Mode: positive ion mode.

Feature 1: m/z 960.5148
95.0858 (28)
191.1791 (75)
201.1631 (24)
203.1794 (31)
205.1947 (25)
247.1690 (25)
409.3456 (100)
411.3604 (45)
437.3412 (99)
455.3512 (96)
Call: Likely CC1(C)CCC2(C(=O)OC3OC(CO)C(O)C(O)C3O)C(O)CC3(C)C(=CCC4C5(C)CCC(OC6OC(C(=O)O)C(OC7OCC(O)C(O)C7O)C(O)C6O)C(C)(C)C5CCC43C)C2C1 or a close isomer (C47H74O19, [M+NH4]+). Estimated probability 0.89. Retention 5.7 min.
Peaks:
  95.0858 C7H11+
  191.1791 C14H23+
  201.1631 C15H21+
  203.1794 C15H23+
  205.1947 C15H25+
  247.1690 C16H23O2+
  409.3456 C29H45O+
  411.3604 C29H47O+
  437.3412 C30H45O2+
  455.3512 C30H47O3+

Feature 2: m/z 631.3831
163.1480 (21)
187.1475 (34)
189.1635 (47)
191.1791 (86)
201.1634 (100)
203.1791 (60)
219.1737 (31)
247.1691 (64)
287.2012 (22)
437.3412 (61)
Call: [M+H-H2O]+ of C36H56O10; a weak lead is CC1(C)CC(O)C2(C(=O)O)CCC3(C)C(=CCC4C5(C)CCC(OC6OC(C(=O)O)C(O)C(O)C6O)C(C)(C)C5CCC43C)C2C1 or something close to it. Estimated probability 0.51. Retention 5.6 min.
Peaks:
  163.1480 C12H19+
  187.1475 C14H19+
  189.1635 C14H21+
  191.1791 C14H23+
  201.1634 C15H21+
  203.1791 C15H23+
  219.1737 C15H23O+
  247.1691 C16H23O2+
  287.2012 C19H27O2+
  437.3412 C30H45O2+ (loss of C6H10O7)

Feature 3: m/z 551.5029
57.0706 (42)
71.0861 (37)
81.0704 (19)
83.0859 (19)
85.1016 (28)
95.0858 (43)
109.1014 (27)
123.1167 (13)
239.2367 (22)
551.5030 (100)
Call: Tentative composition C35H67O4+. Retention 7.3 min.
Peaks:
  57.0706 C4H9+
  71.0861 C5H11+
  81.0704 C6H9+
  83.0859 C6H11+
  85.1016 C6H13+
  95.0858 C7H11+
  109.1014 C8H13+
  123.1167 C9H15+
  239.2367 C16H31O+
  551.5030 C35H67O4+ (precursor)

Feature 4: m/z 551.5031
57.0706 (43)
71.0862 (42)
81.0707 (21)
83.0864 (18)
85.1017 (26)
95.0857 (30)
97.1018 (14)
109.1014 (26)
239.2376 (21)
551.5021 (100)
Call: Tentative composition C35H67O4+. Retention 7.2 min.
Peaks:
  57.0706 C4H9+
  71.0862 C5H11+
  81.0707 C6H9+
  83.0864 C6H11+
  85.1017 C6H13+
  95.0857 C7H11+
  97.1018 C7H13+
  109.1014 C8H13+
  239.2376 C16H31O+
  551.5021 C35H67O4+ (precursor)

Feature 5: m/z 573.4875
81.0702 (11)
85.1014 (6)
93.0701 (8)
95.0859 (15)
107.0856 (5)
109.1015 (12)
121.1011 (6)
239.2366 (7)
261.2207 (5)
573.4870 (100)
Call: Tentative composition C37H65O4+. Retention 7.2 min.
Peaks:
  81.0702 C6H9+
  85.1014 C6H13+
  93.0701 C7H9+
  95.0859 C7H11+
  107.0856 C8H11+
  109.1015 C8H13+
  121.1011 C9H13+
  239.2366 C16H31O+
  261.2207 C18H29O+
  573.4870 C37H65O4+ (precursor)

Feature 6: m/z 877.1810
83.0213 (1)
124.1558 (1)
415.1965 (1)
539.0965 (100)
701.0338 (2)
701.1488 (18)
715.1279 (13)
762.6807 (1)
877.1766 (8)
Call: Tentative composition C42H37O21+. Estimated probability 0.76. Retention 4.3 min.
Peaks:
  539.0965 C30H19O10+
  701.1488 C36H29O15+ (loss of C6H8O6)
  715.1279 C36H27O16+ (loss of C6H10O5)
  877.1766 C42H37O21+ (precursor)

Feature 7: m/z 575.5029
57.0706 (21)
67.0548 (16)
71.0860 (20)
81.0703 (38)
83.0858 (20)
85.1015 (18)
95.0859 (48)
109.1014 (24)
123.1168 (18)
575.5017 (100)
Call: Ion C37H67O4+, likely [M+H-H2O]+ of C37H68O5; structure open. Estimated probability 0.81. Retention 7.2 min.
Peaks:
  57.0706 C4H9+
  67.0548 C5H7+
  71.0860 C5H11+
  81.0703 C6H9+
  83.0858 C6H11+
  85.1015 C6H13+
  95.0859 C7H11+
  109.1014 C8H13+
  123.1168 C9H15+
  575.5017 C37H67O4+ (precursor)

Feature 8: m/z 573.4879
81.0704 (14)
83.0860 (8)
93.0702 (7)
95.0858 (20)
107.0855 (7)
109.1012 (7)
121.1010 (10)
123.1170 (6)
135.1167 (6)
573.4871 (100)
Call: Tentative composition C37H65O4+. This scan alone may not settle the call. Estimated probability 0.78. Retention 7.1 min.
Peaks:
  81.0704 C6H9+
  83.0860 C6H11+
  93.0702 C7H9+
  95.0858 C7H11+
  107.0855 C8H11+
  109.1012 C8H13+
  121.1010 C9H13+
  123.1170 C9H15+
  135.1167 C10H15+
  573.4871 C37H65O4+ (precursor)

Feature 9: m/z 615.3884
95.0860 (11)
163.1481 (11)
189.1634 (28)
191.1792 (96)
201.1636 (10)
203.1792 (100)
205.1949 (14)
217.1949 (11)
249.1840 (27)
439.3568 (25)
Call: [M+H-H2O]+ of C36H56O9; a weak lead is Calenduloside E, CC1(C)CCC2(C(=O)O)CCC3(C)C(=CCC4C5(C)CCC(OC6OC(C(=O)O)C(O)C(O)C6O)C(C)(C)C5CCC43C)C2C1 or something close to it. Estimated probability 0.59. Retention 6.2 min.
Candidates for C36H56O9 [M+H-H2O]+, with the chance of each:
  59% Calenduloside E, CC1(C)CCC2(C(=O)O)CCC3(C)C(=CCC4C5(C)CCC(OC6OC(C(=O)O)C(O)C(O)C6O)C(C)(C)C5CCC43C)C2C1
  6% CC1CCC2(C(=O)O)CCC3(C)C(=CCC4C5(C)CCC(OC(=O)C(O)C(O)C(O)C(O)C=O)C(C)(C)C5CCC43C)C2C1C
  4% CC1(C)CCC2(C(=O)OC3OC(C(=O)O)C(O)C(O)C3O)CCC3(C)C(=CCC4C5(C)CCC(O)C(C)(C)C5CCC43C)C2C1 (in silico)
  31% other
Peaks:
  95.0860 C7H11+
  163.1481 C12H19+
  189.1634 C14H21+
  191.1792 C14H23+
  201.1636 C15H21+
  203.1792 C15H23+
  205.1949 C15H25+
  217.1949 C16H25+
  249.1840 C16H25O2+
  439.3568 C30H47O2+ (loss of C6H8O6)

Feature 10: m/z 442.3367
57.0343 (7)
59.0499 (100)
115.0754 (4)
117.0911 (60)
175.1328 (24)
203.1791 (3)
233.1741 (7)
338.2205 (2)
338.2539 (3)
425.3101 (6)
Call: [M+NH4]+ of C21H44O8, probably PPG (7), CC(O)COC(C)COC(C)COC(C)COC(C)COC(C)COC(C)CO. Likely class: Organooxygen compounds. Estimated probability 0.86. Retention 6.2 min.
Candidates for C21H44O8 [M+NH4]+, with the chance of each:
  86% PPG (7), CC(O)COC(C)COC(C)COC(C)COC(C)COC(C)COC(C)CO
  3% CC(O)COCC(C)OCC(C)OCC(C)OCC(C)OCC(C)OCC(C)O
  11% other
Peaks:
  57.0343 C3H5O+
  59.0499 C3H7O+
  117.0911 C6H13O2+
  175.1328 C9H19O3+
  233.1741 C12H25O4+
  425.3101 C21H45O8+ (loss of NH3)

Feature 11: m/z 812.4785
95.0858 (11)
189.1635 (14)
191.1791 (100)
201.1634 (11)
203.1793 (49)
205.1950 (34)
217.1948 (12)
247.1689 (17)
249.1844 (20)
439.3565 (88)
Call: [M+NH4]+ of C42H66O14; a weak lead is CC1(C)CCC2(C(=O)O)CCC3(C)C(=CCC4C5(C)CCC(OC6OC(CO)C(O)C(O)C6OC6OC(C(=O)O)C(O)C(O)C6O)C(C)(C)C5CCC43C)C2C1 or something close to it. Estimated probability 0.52. Retention 6.3 min.
Candidates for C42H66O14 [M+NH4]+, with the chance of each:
  7% Calendulaglycoside E, CC1(C)CCC2(C(=O)O)CCC3(C)C(=CCC4C5(C)CCC(OC6OC(C(=O)O)C(OC7OC(CO)C(O)C(O)C7O)C(O)C6O)C(C)(C)C5CCC43C)C2C1
  4% CC1(C)CCC2(C(=O)O)CCC3(C)C(=CCC4C5(C)CCC(OC6OC(CO)C(O)C(O)C6OC6OC(C(=O)O)C(O)C(O)C6O)C(C)(C)C5CCC43C)C2C1
  89% other
Peaks:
  95.0858 C7H11+
  189.1635 C14H21+
  191.1791 C14H23+
  201.1634 C15H21+
  203.1793 C15H23+
  205.1950 C15H25+
  217.1948 C16H25+
  247.1689 C16H23O2+
  249.1844 C16H25O2+
  439.3565 C30H47O2+

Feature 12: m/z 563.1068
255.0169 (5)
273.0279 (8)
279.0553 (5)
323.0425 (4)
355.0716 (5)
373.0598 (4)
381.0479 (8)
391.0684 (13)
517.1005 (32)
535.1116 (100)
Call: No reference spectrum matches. Formula candidates: C22H27O15S+ 0.89. If C22H27O15S+: fragment formulas: 535.1116 C21H27O14S+, 517.1005 C21H25O13S+, 391.0684 C15H19O10S+, 381.0479 C13H17O11S+, 355.0716 C8H19O15+, 323.0425 C11H15O9S+, 279.0553 C6H15O12+, 273.0279 C7H13O9S+, 255.0169 C7H11O8S+. Mass differences fit CO to 535.1116, CH2O2 to 517.1005. Retention 4.5 min.

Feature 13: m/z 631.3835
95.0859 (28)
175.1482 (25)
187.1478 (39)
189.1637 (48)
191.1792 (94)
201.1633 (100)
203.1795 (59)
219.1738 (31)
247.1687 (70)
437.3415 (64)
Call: [M+H-H2O]+ of C36H56O10; a weak lead is CC1(C)CC(O)C2(C(=O)O)CCC3(C)C(=CCC4C5(C)CCC(OC6OC(C(=O)O)C(O)C(O)C6O)C(C)(C)C5CCC43C)C2C1 or something close to it. Estimated probability 0.50. Retention 5.6 min.
Peaks:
  95.0859 C7H11+
  175.1482 C13H19+
  187.1478 C14H19+
  189.1637 C14H21+
  191.1792 C14H23+
  201.1633 C15H21+
  203.1795 C15H23+
  219.1738 C15H23O+
  247.1687 C16H23O2+
  437.3415 C30H45O2+ (loss of C6H10O7)

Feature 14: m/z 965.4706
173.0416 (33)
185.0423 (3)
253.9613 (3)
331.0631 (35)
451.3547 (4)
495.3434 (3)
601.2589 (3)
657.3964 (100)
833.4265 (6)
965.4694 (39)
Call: [M+Na]+ of C47H74O19; a weak lead is CC1(C)CCC2(C(=O)OC3OC(CO)C(O)C(O)C3O)CCC3(C)C(=CCC4C5(C)CCC(OC6OC(C(=O)O)C(O)C(OC7OCC(O)C(O)C7O)C6O)C(C)(CO)C5CCC43C)C2C1 or something close to it. Likely class: Prenol lipids. Estimated probability 0.52. Retention 5.8 min.
Peaks:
  173.0416 C5H10NaO5+
  331.0631 C11H16NaO10+
  833.4265 C42H66NaO15+ (loss of C5H8O4)
  965.4694 C47H74NaO19+ (precursor)

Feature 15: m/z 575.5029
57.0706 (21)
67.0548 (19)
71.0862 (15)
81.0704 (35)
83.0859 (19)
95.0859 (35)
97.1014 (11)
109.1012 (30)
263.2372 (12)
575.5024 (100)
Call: Ion C37H67O4+, likely [M+H-H2O]+ of C37H68O5; structure open. Estimated probability 0.82. Retention 6.7 min.
Peaks:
  57.0706 C4H9+
  67.0548 C5H7+
  71.0862 C5H11+
  81.0704 C6H9+
  83.0859 C6H11+
  95.0859 C7H11+
  97.1014 C7H13+
  109.1012 C8H13+
  263.2372 C18H31O+
  575.5024 C37H67O4+ (precursor)

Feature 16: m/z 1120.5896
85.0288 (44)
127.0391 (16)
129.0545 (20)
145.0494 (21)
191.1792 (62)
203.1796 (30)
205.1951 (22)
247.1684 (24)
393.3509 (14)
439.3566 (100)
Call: [M+NH4]+ of C54H86O23; a weak lead is CC1OC(OC2C(CO)OC(OC(=O)C34CCC(C)(C)CC3C3=CCC5C6(C)CCC(OC7OC(C(=O)O)C(O)C(O)C7OC7OC(CO)C(O)C(O)C7O)C(C)(C)C6CCC5(C)C3(C)CC4)C(O)C2O)C(O)C(O)C1O or something close to it. Estimated probability 0.53. Retention 5.5 min.
Candidates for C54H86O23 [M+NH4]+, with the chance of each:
  21% Cyaonoside A, CC1OC(OC2C(O)C(C(=O)O)OC(OC3CCC4(C)C(CCC5(C)C4CC=C4C6CC(C)(C)CCC6(C(=O)OC6OC(CO)C(O)C(O)C6O)CCC45C)C3(C)C)C2OC2OC(CO)C(O)C(O)C2O)C(O)C(O)C1O
  19% CC1OC(OC2C(OC3C(OC4CCC5(C)C(CCC6(C)C5CC=C5C7CC(C)(C)CCC7(C(=O)OC7OC(CO)C(O)C(O)C7O)CCC56C)C4(C)C)OC(C(=O)O)C(O)C3O)OC(CO)C(O)C2O)C(O)C(O)C1O
  9% CC1OC(OC2C(O)C(CO)OC(OC3C(OC4CCC5(C)C(CCC6(C)C5CC=C5C7CC(C)(C)CCC7(C(=O)OC7OC(CO)C(O)C(O)C7O)CCC56C)C4(C)C)OC(C(=O)O)C(O)C3O)C2O)C(O)C(O)C1O
  6% CC1OC(OC2C(CO)OC(OC(=O)C34CCC(C)(C)CC3C3=CCC5C6(C)CCC(OC7OC(C(=O)O)C(O)C(O)C7OC7OC(CO)C(O)C(O)C7O)C(C)(C)C6CCC5(C)C3(C)CC4)C(O)C2O)C(O)C(O)C1O
  45% other
Peaks:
  85.0288 C4H5O2+
  127.0391 C6H7O3+
  129.0545 C6H9O3+
  145.0494 C6H9O4+
  191.1792 C14H23+
  203.1796 C15H23+
  205.1951 C15H25+
  247.1684 C16H23O2+
  393.3509 C29H45+
  439.3566 C30H47O2+

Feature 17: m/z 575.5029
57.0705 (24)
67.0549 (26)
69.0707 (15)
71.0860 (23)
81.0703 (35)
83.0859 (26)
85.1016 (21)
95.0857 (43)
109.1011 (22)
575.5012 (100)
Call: Tentative composition C37H67O4+. Retention 6.7 min.
Peaks:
  57.0705 C4H9+
  67.0549 C5H7+
  69.0707 C5H9+
  71.0860 C5H11+
  81.0703 C6H9+
  83.0859 C6H11+
  85.1016 C6H13+
  95.0857 C7H11+
  109.1011 C8H13+
  575.5012 C37H67O4+ (precursor)

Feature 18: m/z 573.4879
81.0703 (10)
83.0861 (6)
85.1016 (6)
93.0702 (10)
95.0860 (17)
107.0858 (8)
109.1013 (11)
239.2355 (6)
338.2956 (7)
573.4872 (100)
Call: Tentative composition C37H65O4+. This scan alone may not settle the call. Estimated probability 0.78. Retention 7.1 min.
Peaks:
  81.0703 C6H9+
  83.0861 C6H11+
  85.1016 C6H13+
  93.0702 C7H9+
  95.0860 C7H11+
  107.0858 C8H11+
  109.1013 C8H13+
  239.2355 C16H31O+
  338.2956 C25H38+•
  573.4872 C37H65O4+ (precursor)

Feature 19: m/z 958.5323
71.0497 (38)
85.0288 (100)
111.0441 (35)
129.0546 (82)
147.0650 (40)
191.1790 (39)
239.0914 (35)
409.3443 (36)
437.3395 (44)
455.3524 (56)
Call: Tentative composition C48H80NO18+. Another ion of the same compound would help confirm this. Estimated probability 0.79. Retention 5.6 min.
Peaks:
  71.0497 C4H7O+
  85.0288 C4H5O2+
  111.0441 C6H7O2+
  129.0546 C6H9O3+
  147.0650 C6H11O4+
  191.1790 C14H23+
  239.0914 C12H15O5+
  409.3443 C29H45O+
  437.3395 C30H45O2+
  455.3524 C30H47O3+

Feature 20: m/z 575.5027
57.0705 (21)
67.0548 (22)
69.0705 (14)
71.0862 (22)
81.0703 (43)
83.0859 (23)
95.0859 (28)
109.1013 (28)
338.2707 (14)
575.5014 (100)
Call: Ion C37H67O4+, likely [M+H-H2O]+ of C37H68O5; structure open. Estimated probability 0.73. Retention 6.6 min.
Peaks:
  57.0705 C4H9+
  67.0548 C5H7+
  69.0705 C5H9+
  71.0862 C5H11+
  81.0703 C6H9+
  83.0859 C6H11+
  95.0859 C7H11+
  109.1013 C8H13+
  575.5014 C37H67O4+ (precursor)

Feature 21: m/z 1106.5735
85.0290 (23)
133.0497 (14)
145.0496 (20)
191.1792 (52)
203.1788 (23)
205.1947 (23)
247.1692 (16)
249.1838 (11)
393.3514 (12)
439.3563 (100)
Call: Ion C53H88NO23+, likely [M+NH4]+ of C53H84O23; structure open. Likely class: Prenol lipids. Estimated probability 0.93. Retention 5.6 min.
Candidates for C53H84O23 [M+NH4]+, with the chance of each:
  7% CC1(C)CCC2(C(=O)OC3OC(CO)C(O)C(O)C3O)CCC3(C)C(=CCC4C5(C)CCC(OC6OC(C(=O)O)C(O)C(OC7OC(CO)C(O)C(O)C7O)C6OC6OC(CO)C(O)C6O)C(C)(C)C5CCC43C)C2C1
  5% Kalopanax-Saponin F, CC1(C)CCC2(C(=O)OC3OC(CO)C(O)C(O)C3O)CCC3(C)C(=CCC4C5(C)CCC(OC6OC(C(=O)O)C(O)C(OC7OC(CO)C(O)C(O)C7O)C6OC6OCC(O)C(O)C6O)C(C)(C)C5CCC43C)C2C1
  4% Tarasaponin IV, CC1(C)CCC2(C(=O)OC3OC(CO)C(O)C(O)C3O)CCC3(C)C(=CCC4C5(C)CCC(OC6OC(C(=O)O)C(OC7OC(CO)C(O)C7O)C(O)C6OC6OC(CO)C(O)C(O)C6O)C(C)(C)C5CCC43C)C2C1
  84% other
Peaks:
  85.0290 C4H5O2+
  133.0497 C5H9O4+
  145.0496 C6H9O4+
  191.1792 C14H23+
  203.1788 C15H23+
  205.1947 C15H25+
  247.1692 C16H23O2+
  249.1838 C16H25O2+
  393.3514 C29H45+
  439.3563 C30H47O2+

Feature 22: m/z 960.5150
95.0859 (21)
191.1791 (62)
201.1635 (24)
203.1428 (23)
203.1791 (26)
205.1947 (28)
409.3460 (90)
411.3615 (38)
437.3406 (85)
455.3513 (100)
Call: Likely CC1(C)CCC2(C(=O)OC3OC(CO)C(O)C(O)C3O)C(O)CC3(C)C(=CCC4C5(C)CCC(OC6OC(C(=O)O)C(OC7OCC(O)C(O)C7O)C(O)C6O)C(C)(C)C5CCC43C)C2C1 or a close isomer (C47H74O19, [M+NH4]+). Estimated probability 0.89. Retention 5.7 min.
Peaks:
  95.0859 C7H11+
  191.1791 C14H23+
  201.1635 C15H21+
  203.1428 C14H19O+
  203.1791 C15H23+
  205.1947 C15H25+
  409.3460 C29H45O+
  411.3615 C29H47O+
  437.3406 C30H45O2+
  455.3513 C30H47O3+

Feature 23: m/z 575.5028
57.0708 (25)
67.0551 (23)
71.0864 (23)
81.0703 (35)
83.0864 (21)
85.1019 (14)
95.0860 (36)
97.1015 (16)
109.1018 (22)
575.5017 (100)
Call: Ion C37H67O4+, likely [M+H-H2O]+ of C37H68O5; structure open. This scan alone may not settle the call. Estimated probability 0.77. Retention 6.7 min.
Peaks:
  57.0708 C4H9+
  67.0551 C5H7+
  71.0864 C5H11+
  81.0703 C6H9+
  83.0864 C6H11+
  85.1019 C6H13+
  95.0860 C7H11+
  97.1015 C7H13+
  109.1018 C8H13+
  575.5017 C37H67O4+ (precursor)

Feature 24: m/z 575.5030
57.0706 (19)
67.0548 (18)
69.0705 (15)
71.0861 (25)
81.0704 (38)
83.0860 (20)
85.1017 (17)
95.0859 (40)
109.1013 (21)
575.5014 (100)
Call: Ion C37H67O4+, likely [M+H-H2O]+ of C37H68O5; structure open. Estimated probability 0.81. Retention 7.1 min.
Peaks:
  57.0706 C4H9+
  67.0548 C5H7+
  69.0705 C5H9+
  71.0861 C5H11+
  81.0704 C6H9+
  83.0860 C6H11+
  85.1017 C6H13+
  95.0859 C7H11+
  109.1013 C8H13+
  575.5014 C37H67O4+ (precursor)

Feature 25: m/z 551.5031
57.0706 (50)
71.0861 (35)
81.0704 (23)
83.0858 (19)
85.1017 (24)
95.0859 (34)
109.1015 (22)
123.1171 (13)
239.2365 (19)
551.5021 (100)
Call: Tentative composition C35H67O4+. Retention 7.2 min.
Peaks:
  57.0706 C4H9+
  71.0861 C5H11+
  81.0704 C6H9+
  83.0858 C6H11+
  85.1017 C6H13+
  95.0859 C7H11+
  109.1015 C8H13+
  123.1171 C9H15+
  239.2365 C16H31O+
  551.5021 C35H67O4+ (precursor)

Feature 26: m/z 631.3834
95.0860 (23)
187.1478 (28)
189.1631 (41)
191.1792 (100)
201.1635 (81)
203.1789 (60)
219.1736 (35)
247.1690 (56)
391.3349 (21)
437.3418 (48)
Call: [M+H-H2O]+ of C36H56O10; a weak lead is CC1(C)CC(O)C2(C(=O)O)CCC3(C)C(=CCC4C5(C)CCC(OC6OC(C(=O)O)C(O)C(O)C6O)C(C)(C)C5CCC43C)C2C1 or something close to it. Estimated probability 0.51. Retention 5.7 min.
Peaks:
  95.0860 C7H11+
  187.1478 C14H19+
  189.1631 C14H21+
  191.1792 C14H23+
  201.1635 C15H21+
  203.1789 C15H23+
  219.1736 C15H23O+
  247.1690 C16H23O2+
  391.3349 C29H43+
  437.3418 C30H45O2+ (loss of C6H10O7)

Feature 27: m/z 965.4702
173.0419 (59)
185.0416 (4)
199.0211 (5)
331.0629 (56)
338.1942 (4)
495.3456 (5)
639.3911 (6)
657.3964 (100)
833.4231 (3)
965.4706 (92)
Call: [M+Na]+ of C47H74O19; a weak lead is CC1(C)CCC2(C(=O)OC3OC(CO)C(O)C(O)C3O)CCC3(C)C(=CCC4C5(C)CCC(OC6OC(C(=O)O)C(O)C(OC7OCC(O)C(O)C7O)C6O)C(C)(CO)C5CCC43C)C2C1 or something close to it. Likely class: Prenol lipids. Estimated probability 0.52. Retention 5.7 min.
Peaks:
  173.0419 C5H10NaO5+
  185.0416 C6H10NaO5+
  199.0211 C6H8NaO6+
  331.0629 C11H16NaO10+
  965.4706 C47H74NaO19+ (precursor)

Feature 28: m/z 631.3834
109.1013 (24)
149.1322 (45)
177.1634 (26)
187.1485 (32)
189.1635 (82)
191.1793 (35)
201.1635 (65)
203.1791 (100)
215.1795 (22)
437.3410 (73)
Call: [M+H-H2O]+ of C36H56O10; a weak lead is CC1(C)CCC2(C(=O)O)CCC3(C)C(=CCC4C5(C)CCC(OC6OC(C(=O)O)C(O)C(O)C6O)C(C)(CO)C5CCC43C)C2C1 or something close to it. Estimated probability 0.58. Retention 5.7 min.
Candidates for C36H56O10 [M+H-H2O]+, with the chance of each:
  14% CC1(C)CCC2(C(=O)O)CCC3(C)C(=CCC4C5(C)CCC(OC6OC(C(=O)O)C(O)C(O)C6O)C(C)(CO)C5CCC43C)C2C1
  86% other
Peaks:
  109.1013 C8H13+
  149.1322 C11H17+
  177.1634 C13H21+
  187.1485 C14H19+
  189.1635 C14H21+
  191.1793 C14H23+
  201.1635 C15H21+
  203.1791 C15H23+
  215.1795 C16H23+
  437.3410 C30H45O2+ (loss of C6H10O7)

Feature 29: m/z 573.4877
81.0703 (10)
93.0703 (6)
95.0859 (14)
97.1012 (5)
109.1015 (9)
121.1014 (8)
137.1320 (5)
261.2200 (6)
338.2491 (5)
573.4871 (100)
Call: Tentative composition C37H65O4+. Retention 7.1 min.
Peaks:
  81.0703 C6H9+
  93.0703 C7H9+
  95.0859 C7H11+
  97.1012 C7H13+
  109.1015 C8H13+
  121.1014 C9H13+
  137.1320 C10H17+
  261.2200 C18H29O+
  573.4871 C37H65O4+ (precursor)

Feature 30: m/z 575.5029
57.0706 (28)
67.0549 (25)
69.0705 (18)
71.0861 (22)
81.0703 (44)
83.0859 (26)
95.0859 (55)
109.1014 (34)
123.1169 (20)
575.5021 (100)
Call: Ion C37H67O4+, likely [M+H-H2O]+ of C37H68O5; structure open. Estimated probability 0.81. Retention 6.9 min.
Peaks:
  57.0706 C4H9+
  67.0549 C5H7+
  69.0705 C5H9+
  71.0861 C5H11+
  81.0703 C6H9+
  83.0859 C6H11+
  95.0859 C7H11+
  109.1014 C8H13+
  123.1169 C9H15+
  575.5021 C37H67O4+ (precursor)

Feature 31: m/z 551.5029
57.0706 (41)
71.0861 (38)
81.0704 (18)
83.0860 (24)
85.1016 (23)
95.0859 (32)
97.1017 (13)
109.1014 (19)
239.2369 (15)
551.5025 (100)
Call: Tentative composition C35H67O4+. Retention 7.3 min.
Peaks:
  57.0706 C4H9+
  71.0861 C5H11+
  81.0704 C6H9+
  83.0860 C6H11+
  85.1016 C6H13+
  95.0859 C7H11+
  97.1017 C7H13+
  109.1014 C8H13+
  239.2369 C16H31O+
  551.5025 C35H67O4+ (precursor)

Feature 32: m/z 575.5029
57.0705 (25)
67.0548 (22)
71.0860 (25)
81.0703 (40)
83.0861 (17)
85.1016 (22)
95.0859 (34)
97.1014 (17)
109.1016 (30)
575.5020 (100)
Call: Ion C37H67O4+, likely [M+H-H2O]+ of C37H68O5; structure open. Estimated probability 0.80. Retention 6.9 min.
Peaks:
  57.0705 C4H9+
  67.0548 C5H7+
  71.0860 C5H11+
  81.0703 C6H9+
  83.0861 C6H11+
  85.1016 C6H13+
  95.0859 C7H11+
  97.1014 C7H13+
  109.1016 C8H13+
  575.5020 C37H67O4+ (precursor)

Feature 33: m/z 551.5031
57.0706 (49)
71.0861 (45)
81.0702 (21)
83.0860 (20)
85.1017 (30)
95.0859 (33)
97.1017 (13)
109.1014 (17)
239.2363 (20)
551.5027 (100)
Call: Tentative composition C35H67O4+. Retention 7.2 min.
Peaks:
  57.0706 C4H9+
  71.0861 C5H11+
  81.0702 C6H9+
  83.0860 C6H11+
  85.1017 C6H13+
  95.0859 C7H11+
  97.1017 C7H13+
  109.1014 C8H13+
  239.2363 C16H31O+
  551.5027 C35H67O4+ (precursor)

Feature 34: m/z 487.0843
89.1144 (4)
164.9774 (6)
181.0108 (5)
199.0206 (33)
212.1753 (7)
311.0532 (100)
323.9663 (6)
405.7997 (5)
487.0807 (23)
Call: Likely eriodictoyl-7-O-beta-D-glucopyranosiduronic acid, O=C1CC(c2ccc(O)c(O)c2)Oc2cc(OC3OC(C(=O)O)C(O)C(O)C3O)cc(O)c21 or a close isomer (C21H20O12, [M+Na]+). Estimated probability 0.85. Retention 4.6 min.
Candidates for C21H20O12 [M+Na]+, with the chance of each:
  37% eriodictoyl-7-O-beta-D-glucopyranosiduronic acid, O=C1CC(c2ccc(O)c(O)c2)Oc2cc(OC3OC(C(=O)O)C(O)C(O)C3O)cc(O)c21
  14% O=C1c2c(O)cc(O)cc2OC(c2ccc(O)cc2)C1OC1OC(C(=O)O)C(O)C(O)C1O
  49% other
Peaks:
  181.0108 C6H6NaO5+
  199.0206 C6H8NaO6+
  311.0532 C15H12NaO6+ (loss of C6H8O6)
  487.0807 C21H20NaO12+ (precursor)

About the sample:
Organism or sample type: Nematanthus
Instrument: Orbitrap Fusion
This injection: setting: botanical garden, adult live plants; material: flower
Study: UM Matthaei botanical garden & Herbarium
Tags: Plant peptides
Accession: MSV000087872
